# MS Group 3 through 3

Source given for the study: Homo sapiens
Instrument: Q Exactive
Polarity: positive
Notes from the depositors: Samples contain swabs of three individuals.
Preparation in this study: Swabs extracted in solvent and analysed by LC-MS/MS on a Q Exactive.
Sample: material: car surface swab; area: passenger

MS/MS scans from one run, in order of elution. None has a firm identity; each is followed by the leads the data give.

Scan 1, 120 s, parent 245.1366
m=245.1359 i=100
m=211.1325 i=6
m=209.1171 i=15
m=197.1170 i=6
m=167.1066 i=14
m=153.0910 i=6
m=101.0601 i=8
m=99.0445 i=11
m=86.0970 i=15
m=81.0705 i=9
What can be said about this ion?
By mass alone: 86.0970 C5H12N+, 81.0705 C6H9+. Commonly read as 86.0970 (leucine or isoleucine immonium), though other structures fit. No formula scored well. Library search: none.

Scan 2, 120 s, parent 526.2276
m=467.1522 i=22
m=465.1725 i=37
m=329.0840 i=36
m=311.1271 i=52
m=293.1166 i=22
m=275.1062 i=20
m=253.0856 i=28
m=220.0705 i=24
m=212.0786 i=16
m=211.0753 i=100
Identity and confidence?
C25H36NO11+; most likely C25H32O11 as [M+NH4]+. No structure assigned.

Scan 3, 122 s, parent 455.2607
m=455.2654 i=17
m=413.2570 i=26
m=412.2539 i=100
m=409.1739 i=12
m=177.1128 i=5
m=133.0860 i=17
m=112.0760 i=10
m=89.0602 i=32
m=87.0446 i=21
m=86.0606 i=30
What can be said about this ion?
Neutral losses: HNCO to 412.2539. By mass alone: 112.0760 C6H10NO+, 89.0602 C4H9O2+, 87.0446 C4H7O2+, 86.0606 C4H8NO+. Commonly read as 89.0602 (polyethylene glycol unit), though other structures fit. No formula scored well. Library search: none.

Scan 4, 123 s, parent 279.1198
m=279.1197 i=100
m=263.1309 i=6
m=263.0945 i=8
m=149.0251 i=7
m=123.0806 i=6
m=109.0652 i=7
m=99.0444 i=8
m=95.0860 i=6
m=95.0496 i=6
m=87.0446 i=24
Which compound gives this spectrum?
By mass alone: 123.0806 C8H11O+, 109.0652 C7H9O+, 99.0444 C5H7O2+, 95.0860 C7H11+, 95.0496 C6H7O+, 87.0446 C4H7O2+. No formula scored well. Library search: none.

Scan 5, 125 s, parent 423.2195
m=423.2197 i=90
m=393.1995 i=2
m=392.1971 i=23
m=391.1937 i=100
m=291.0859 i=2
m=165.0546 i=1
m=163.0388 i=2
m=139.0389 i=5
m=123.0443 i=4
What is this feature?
C17H36NaO10+; most likely C17H36O10 as [M+Na]+. No structure assigned. Another ion of the same compound would help confirm this. Confidence 0.72.
Peaks: 123.0443 C7H7O2+; 139.0389 C7H7O3+; 391.1937 C16H32NaO9+ (loss of CH4O); 423.2197 precursor

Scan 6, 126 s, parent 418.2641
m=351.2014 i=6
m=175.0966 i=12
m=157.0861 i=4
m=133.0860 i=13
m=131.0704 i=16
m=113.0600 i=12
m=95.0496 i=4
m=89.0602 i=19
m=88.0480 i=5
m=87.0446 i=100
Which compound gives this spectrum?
Tentatively COC(O)COCCOCCOCCOCCOCCOCCOCCO or a related isomer (C17H36O10, [M+NH4]+). Confidence 0.51.
Ranked candidates for C17H36O10 [M+NH4]+: COC(O)COCCOCCOCCOCCOCCOCCOCCO 0.17; other 0.83
Peaks: 87.0446 C4H7O2+; 89.0602 C4H9O2+; 113.0600 C6H9O2+; 131.0704 C6H11O3+; 157.0861 C8H13O3+; 175.0966 C8H15O4+; 351.2014 C16H31O8+ (loss of CH9NO2)

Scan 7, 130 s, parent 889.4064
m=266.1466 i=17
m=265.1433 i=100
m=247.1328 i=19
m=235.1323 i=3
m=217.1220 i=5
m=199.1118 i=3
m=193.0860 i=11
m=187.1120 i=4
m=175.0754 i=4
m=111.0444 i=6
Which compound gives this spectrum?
Tentatively dihydrophaseic acid 4-O-glucoside, CC(C=CC1(O)C2(C)COC1(C)CC(OC1OC(CO)C(O)C(O)C1O)C2)=CC(=O)O or a related isomer (C21H32O10, [2M+H]+). Another ion of the same compound would help confirm this. Confidence 0.58.
Peaks: 111.0444 C6H7O2+; 187.1120 C13H15O+; 193.0860 C11H13O3+; 217.1220 C14H17O2+; 247.1328 C15H19O3+; 265.1433 C15H21O4+

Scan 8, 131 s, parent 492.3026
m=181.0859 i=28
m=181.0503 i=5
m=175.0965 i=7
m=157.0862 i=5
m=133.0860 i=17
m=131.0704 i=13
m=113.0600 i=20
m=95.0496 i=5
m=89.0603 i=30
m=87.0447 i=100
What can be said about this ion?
Tentatively OCCOCCOCCOCCOCCOOCCOCCOCCOCCOCCO or a related isomer (C20H42O12, [M+NH4]+). Confidence 0.52.
Ranked candidates for C20H42O12 [M+NH4]+: OCCOCCOCCOCCOCCOOCCOCCOCCOCCOCCO 0.20; other 0.80
Peaks: 87.0447 C4H7O2+; 89.0603 C4H9O2+; 95.0496 C6H7O+; 113.0600 C6H9O2+; 131.0704 C6H11O3+; 157.0862 C8H13O3+; 175.0965 C8H15O4+; 181.0503 C9H9O4+; 181.0859 C10H13O3+

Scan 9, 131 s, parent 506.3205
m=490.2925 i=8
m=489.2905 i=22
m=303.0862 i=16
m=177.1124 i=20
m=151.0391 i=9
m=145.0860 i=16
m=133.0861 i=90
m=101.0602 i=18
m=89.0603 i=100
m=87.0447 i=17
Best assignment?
By mass alone: 145.0860 C7H13O3+, 101.0602 C5H9O2+, 89.0603 C4H9O2+, 87.0447 C4H7O2+. Commonly read as 89.0603 (polyethylene glycol unit), though other structures fit. Tentative formulas, best first: C27H44N3O6+ 0.31. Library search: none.

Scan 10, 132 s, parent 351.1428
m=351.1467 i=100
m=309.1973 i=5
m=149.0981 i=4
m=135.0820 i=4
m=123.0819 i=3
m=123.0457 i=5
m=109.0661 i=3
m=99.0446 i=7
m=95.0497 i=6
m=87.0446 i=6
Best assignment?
By mass alone: 99.0446 C5H7O2+, 95.0497 C6H7O+, 87.0446 C4H7O2+. No formula scored well. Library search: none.

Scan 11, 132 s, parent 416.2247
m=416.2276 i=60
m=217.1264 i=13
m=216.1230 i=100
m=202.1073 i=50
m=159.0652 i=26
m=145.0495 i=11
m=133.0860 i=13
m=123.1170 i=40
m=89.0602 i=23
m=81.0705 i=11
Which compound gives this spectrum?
By mass alone: 123.1170 C9H15+, 89.0602 C4H9O2+, 81.0705 C6H9+. Commonly read as 89.0602 (polyethylene glycol unit), though other structures fit. No formula scored well. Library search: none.

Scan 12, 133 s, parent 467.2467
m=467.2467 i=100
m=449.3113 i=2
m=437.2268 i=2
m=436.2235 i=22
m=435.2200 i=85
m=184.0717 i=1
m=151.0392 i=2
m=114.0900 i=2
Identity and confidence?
C19H40NaO11+; most likely C19H40O11 as [M+Na]+. No structure assigned. Another ion of the same compound would help confirm this. Confidence 0.70.
Peaks: 435.2200 C18H36NaO10+ (loss of CH4O); 467.2467 precursor

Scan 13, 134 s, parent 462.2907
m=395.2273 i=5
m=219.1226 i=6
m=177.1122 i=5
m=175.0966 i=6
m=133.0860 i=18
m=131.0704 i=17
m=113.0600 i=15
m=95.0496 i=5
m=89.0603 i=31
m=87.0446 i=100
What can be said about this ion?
C19H44NO11+; most likely C19H40O11 as [M+NH4]+. No structure assigned. Confidence 0.75.
Ranked candidates for C19H40O11 [M+NH4]+: COC(O)COCCOCCOCCOCCOCCOCCOCCOCCO 0.18; OCCOCCOCCOCCOCCOCCOCCOCCOCCOCO 0.05; other 0.77
Peaks: 87.0446 C4H7O2+; 89.0603 C4H9O2+; 95.0496 C6H7O+; 113.0600 C6H9O2+; 131.0704 C6H11O3+; 175.0966 C8H15O4+; 177.1122 C8H17O4+; 219.1226 C10H19O5+; 395.2273 C18H35O9+ (loss of CH9NO2)

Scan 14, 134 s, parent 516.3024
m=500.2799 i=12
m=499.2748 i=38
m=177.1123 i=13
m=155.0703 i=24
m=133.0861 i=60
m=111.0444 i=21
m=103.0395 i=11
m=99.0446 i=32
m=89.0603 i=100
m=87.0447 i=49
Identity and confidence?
Ion formula probably C22H46NO12+. Confidence 0.69.
Ranked candidates for C22H42O12 [M+NH4]+: OCCOCCOCCOCCOC1COC2C(OCCOCCOCCOCCO)COC12 0.28; O=C(CCCCC(=O)OCCOCCOCCOCCO)OCCOCCOCCOCCO 0.06; OCCOCCOCCOCCOCCOC1COC2C(OCCOCCOCCO)COC12 (in silico) 0.03; other 0.63
Peaks: 87.0447 C4H7O2+; 89.0603 C4H9O2+; 99.0446 C5H7O2+; 103.0395 C4H7O3+; 111.0444 C6H7O2+; 155.0703 C8H11O3+; 177.1123 C8H17O4+; 499.2748 C22H43O12+ (loss of NH3)

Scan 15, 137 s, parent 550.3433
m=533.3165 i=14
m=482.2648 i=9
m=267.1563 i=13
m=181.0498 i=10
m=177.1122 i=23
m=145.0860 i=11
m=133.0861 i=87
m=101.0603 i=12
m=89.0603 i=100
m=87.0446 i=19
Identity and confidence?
Tentatively OCCOCCOCCOCC(COCCOCCO)(COCCOCCO)COCCOCCO or a related isomer (C23H48O13, [M+NH4]+). Confidence 0.51.
Peaks: 87.0446 C4H7O2+; 89.0603 C4H9O2+; 101.0603 C5H9O2+; 145.0860 C7H13O3+; 177.1122 C8H17O4+; 181.0498 C9H9O4+; 533.3165 C23H49O13+ (loss of NH3)

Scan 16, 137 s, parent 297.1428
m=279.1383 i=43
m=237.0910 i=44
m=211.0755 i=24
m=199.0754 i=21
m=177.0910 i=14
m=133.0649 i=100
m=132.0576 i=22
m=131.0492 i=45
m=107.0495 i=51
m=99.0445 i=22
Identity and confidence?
By mass alone: 99.0445 C5H7O2+. No formula scored well. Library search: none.

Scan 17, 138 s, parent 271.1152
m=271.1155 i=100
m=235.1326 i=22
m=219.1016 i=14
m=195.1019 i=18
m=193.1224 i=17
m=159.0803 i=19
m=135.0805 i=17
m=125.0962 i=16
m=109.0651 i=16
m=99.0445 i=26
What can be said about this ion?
By mass alone: 135.0805 C9H11O+, 125.0962 C8H13O+, 109.0651 C7H9O+, 99.0445 C5H7O2+. No formula scored well. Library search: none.

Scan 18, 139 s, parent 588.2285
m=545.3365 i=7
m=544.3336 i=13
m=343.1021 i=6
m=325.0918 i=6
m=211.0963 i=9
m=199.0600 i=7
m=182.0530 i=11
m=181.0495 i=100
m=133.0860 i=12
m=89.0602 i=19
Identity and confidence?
Ion formula probably C26H38NO14+. Confidence 0.73.
Peaks: 89.0602 C4H9O2+; 181.0495 C9H9O4+; 199.0600 C9H11O5+; 211.0963 C11H15O4+; 325.0918 C15H17O8+; 343.1021 C15H19O9+

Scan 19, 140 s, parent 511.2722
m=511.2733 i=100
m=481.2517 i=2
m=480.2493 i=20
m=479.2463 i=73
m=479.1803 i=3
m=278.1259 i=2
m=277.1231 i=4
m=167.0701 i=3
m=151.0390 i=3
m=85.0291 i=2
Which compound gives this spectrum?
Ion formula probably C21H44NaO12+. Another ion of the same compound would help confirm this. Confidence 0.64.
Peaks: 151.0390 C8H7O3+; 167.0701 C9H11O3+; 479.2463 C20H40NaO11+ (loss of CH4O); 511.2733 precursor

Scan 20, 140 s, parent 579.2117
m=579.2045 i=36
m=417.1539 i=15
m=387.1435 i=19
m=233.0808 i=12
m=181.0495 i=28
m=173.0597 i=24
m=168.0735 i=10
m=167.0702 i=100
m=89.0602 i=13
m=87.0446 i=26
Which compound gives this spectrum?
By mass alone: 89.0602 C4H9O2+, 87.0446 C4H7O2+. Tentative formulas, best first: C34H31N2O7+ 0.10. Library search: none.

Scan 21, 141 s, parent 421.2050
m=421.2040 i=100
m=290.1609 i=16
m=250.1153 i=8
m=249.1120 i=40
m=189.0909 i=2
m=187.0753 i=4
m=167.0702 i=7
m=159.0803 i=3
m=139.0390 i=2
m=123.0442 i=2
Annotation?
Ion formula probably C17H34NaO10+. Another ion of the same compound would help confirm this. Confidence 0.58.
Peaks: 123.0442 C7H7O2+; 139.0390 C7H7O3+; 159.0803 C11H11O+; 167.0702 C9H11O3+; 187.0753 C12H11O2+; 189.0909 C12H13O2+; 249.1120 C14H17O4+ (loss of C3H17NaO6); 421.2040 precursor

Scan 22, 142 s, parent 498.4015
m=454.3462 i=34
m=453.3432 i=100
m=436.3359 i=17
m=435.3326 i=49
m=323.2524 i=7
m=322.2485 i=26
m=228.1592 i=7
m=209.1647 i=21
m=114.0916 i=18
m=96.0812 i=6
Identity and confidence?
Neutral losses: C2H7N to 453.3432. By mass alone: 114.0916 C6H12NO+, 96.0812 C6H10N+. No formula scored well. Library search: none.

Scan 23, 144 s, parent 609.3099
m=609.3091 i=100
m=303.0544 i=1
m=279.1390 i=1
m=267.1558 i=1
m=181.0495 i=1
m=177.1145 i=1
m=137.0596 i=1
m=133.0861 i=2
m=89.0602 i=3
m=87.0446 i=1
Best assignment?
C26H50NaO14+; most likely C26H50O14 as [M+Na]+. No structure assigned. Another ion of the same compound would help confirm this. Confidence 0.76.
Peaks: 87.0446 C4H7O2+; 89.0602 C4H9O2+; 137.0596 C8H9O2+; 181.0495 C9H9O4+; 267.1558 C13H24NaO4+; 279.1390 C19H19O2+; 609.3091 precursor

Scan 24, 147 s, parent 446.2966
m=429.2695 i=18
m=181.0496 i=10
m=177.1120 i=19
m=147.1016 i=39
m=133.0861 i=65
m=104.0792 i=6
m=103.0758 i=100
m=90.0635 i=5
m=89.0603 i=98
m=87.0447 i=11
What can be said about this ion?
Likely nonaethylene glycol monomethyl ether, COCCOCCOCCOCCOCCOCCOCCOCCOCCO (C19H40O10, [M+NH4]+). Confidence 0.72.
Ranked candidates for C19H40O10 [M+NH4]+: nonaethylene glycol monomethyl ether, COCCOCCOCCOCCOCCOCCOCCOCCOCCO 0.72; other 0.28
Peaks: 87.0447 C4H7O2+; 89.0603 C4H9O2+; 103.0758 C5H11O2+ from *CCOCCOC; 147.1016 C7H15O3+ from *CCOCCOCCOC; 177.1120 C8H17O4+; 181.0496 C9H9O4+; 429.2695 C19H41O10+ (loss of NH3)

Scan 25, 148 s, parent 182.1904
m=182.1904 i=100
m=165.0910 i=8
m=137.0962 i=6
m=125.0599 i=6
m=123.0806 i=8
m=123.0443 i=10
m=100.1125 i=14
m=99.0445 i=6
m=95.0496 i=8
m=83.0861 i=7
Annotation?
Ion formula C12H24N+; adduct and structure open.

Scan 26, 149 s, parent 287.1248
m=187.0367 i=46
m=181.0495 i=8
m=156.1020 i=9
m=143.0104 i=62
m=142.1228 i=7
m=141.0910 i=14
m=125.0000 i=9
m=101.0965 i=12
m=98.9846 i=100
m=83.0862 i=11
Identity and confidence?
Ion formula probably C15H20NaO4+. The call may need more than this one scan. Confidence 0.61.
Peaks: 83.0862 C6H11+; 101.0965 C6H13O+ (loss of C9H7NaO3); 141.0910 C8H13O2+ (loss of C7H7NaO2); 143.0104 C7H4NaO2+ (loss of C8H16O2); 181.0495 C9H9O4+ (loss of C6H11Na); 187.0367 C9H8NaO3+ (loss of C6H12O)

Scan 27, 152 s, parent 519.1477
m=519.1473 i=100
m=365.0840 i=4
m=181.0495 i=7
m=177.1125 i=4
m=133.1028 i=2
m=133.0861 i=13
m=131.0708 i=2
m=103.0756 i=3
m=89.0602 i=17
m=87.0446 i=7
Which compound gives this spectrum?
Tentatively COc1cc(C(=O)OCC2OC(Oc3ccc(CCO)cc3O)C(O)C(O)C2O)cc(OC)c1O or a related isomer (C23H28O12, [M+Na]+). Confidence 0.51.
Ranked candidates for C23H28O12 [M+Na]+: COc1cc(CO)ccc1OC1OC(COC(=O)c2cc(OC)c(O)c(OC)c2)C(O)C(O)C1O 0.18; COc1cc(C(=O)OCC2OC(Oc3ccc(CCO)cc3O)C(O)C(O)C2O)cc(OC)c1O 0.11; COc1cc(C(=O)OCC2OC(Oc3cc(CCO)ccc3O)C(O)C(O)C2O)cc(OC)c1O 0.04; COc1cc(C(=O)OCC2OC(OCCc3ccc(O)c(O)c3)C(O)C(O)C2O)cc(OC)c1O 0.04; other 0.63
Peaks: 87.0446 C4H7O2+; 89.0602 C4H9O2+; 103.0756 C5H11O2+; 131.0708 C6H11O3+; 177.1125 C8H17O4+; 181.0495 C9H9O4+; 365.0840 C15H18NaO9+ (loss of C8H10O3); 519.1473 precursor

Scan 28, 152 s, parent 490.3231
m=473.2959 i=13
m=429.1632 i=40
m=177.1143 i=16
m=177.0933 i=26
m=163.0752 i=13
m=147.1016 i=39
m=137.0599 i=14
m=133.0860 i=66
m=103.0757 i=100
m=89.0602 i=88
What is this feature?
Likely COCCOCCOCCOCCOCCOCCOCCOCCOCCOCCO (C21H44O11, [M+NH4]+). Confidence 0.72.
Ranked candidates for C21H44O11 [M+NH4]+: COCCOCCOCCOCCOCCOCCOCCOCCOCCOCCO 0.72; other 0.28
Peaks: 89.0602 C4H9O2+; 103.0757 C5H11O2+ from *CCOCCOC; 137.0599 C8H9O2+; 147.1016 C7H15O3+ from *CCOCCOCCOC; 163.0752 C10H11O2+; 177.1143 C11H15NO+•; 473.2959 C21H45O11+ (loss of NH3)

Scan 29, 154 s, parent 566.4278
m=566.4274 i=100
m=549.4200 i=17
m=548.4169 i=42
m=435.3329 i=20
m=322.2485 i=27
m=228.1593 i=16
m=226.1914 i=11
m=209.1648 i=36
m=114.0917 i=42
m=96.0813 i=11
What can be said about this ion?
Tentatively O=C1CCCCCNC(=O)CCCCCNC(=O)CCCCCNC(=O)CCCCCNC(=O)CCCCCN1 (C30H55N5O5, [M+H]+). Confidence 0.58.
Ranked candidates for C30H55N5O5 [M+H]+: O=C1CCCCCNC(=O)CCCCCNC(=O)CCCCCNC(=O)CCCCCNC(=O)CCCCCN1 0.58; other 0.42
Peaks: 96.0813 C6H10N+; 114.0917 C6H12NO+; 209.1648 C12H21N2O+; 226.1914 C12H24N3O+; 228.1593 C12H22NO3+; 322.2485 C18H32N3O2+; 435.3329 C24H43N4O3+ (loss of C6H13NO2); 548.4169 C30H54N5O4+ (loss of H2O); 566.4274 precursor

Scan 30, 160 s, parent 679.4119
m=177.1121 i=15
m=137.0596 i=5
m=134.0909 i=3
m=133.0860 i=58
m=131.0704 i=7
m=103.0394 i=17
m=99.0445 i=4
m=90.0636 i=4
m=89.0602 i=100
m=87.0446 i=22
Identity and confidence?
Likely HO-PEG15-OH, OCCOCCOCCOCCOCCOCCOCCOCCOCCOCCOCCOCCOCCOCCOCCO (C30H62O16, [M+H]+). Likely class: Organooxygen compounds. Confidence 0.85.
Ranked candidates for C30H62O16 [M+H]+: HO-PEG15-OH, OCCOCCOCCOCCOCCOCCOCCOCCOCCOCCOCCOCCOCCOCCOCCO 0.85; other 0.15
Peaks: 87.0446 C4H7O2+; 89.0602 C4H9O2+ from *CCOCCO; 103.0394 C4H7O3+; 131.0704 C6H11O3+; 137.0596 C8H9O2+; 177.1121 C8H17O4+ from *CCOCCOCCOCCO
